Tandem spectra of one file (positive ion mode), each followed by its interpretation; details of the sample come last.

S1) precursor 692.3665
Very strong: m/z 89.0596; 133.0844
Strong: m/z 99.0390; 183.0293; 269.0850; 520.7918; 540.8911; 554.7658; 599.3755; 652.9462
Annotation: Low-mass fragments fit 89.0596 C4H9O2+. Often a marker: 89.0596 (polyethylene glycol unit); isomers are possible. Tentative formulas, best first: C36H54NO12+ (score 0.12, explains 53%). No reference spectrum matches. It comes off at 3.7 min.

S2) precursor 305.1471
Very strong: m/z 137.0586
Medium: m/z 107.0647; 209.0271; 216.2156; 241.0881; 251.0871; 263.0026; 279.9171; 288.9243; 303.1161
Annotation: No formula scored well. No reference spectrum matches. It comes off at 2.1 min.

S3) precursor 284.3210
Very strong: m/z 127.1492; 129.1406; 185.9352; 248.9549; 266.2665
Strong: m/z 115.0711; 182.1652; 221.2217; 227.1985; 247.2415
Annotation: No formula scored well. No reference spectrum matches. It comes off at 6.4 min.

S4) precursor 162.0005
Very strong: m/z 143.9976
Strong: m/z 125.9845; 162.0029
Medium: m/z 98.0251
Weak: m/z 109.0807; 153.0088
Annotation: Likely inorganic or metal-containing ion. This scan alone may not settle the call. (p = 0.76). It comes off at 5.1 min.

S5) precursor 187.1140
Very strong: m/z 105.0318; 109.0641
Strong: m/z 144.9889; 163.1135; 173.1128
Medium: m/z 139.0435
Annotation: Tentative formulas, best first: C13H15O+ (score 0.35, explains 58%). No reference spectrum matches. It comes off at 4.2 min.

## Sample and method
Organism or sample type: Homo sapiens
Mass spectrometer: maXis
Study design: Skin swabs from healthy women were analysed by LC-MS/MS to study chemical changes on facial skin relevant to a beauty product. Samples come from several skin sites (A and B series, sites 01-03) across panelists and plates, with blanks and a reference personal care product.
Method: C18 reverse phase, ESI positive, maXis
Material: facial skin swab
Extract: ethanol-water 1:1
Clinical group: healthy
Data set: Shiseido skin samples
MassIVE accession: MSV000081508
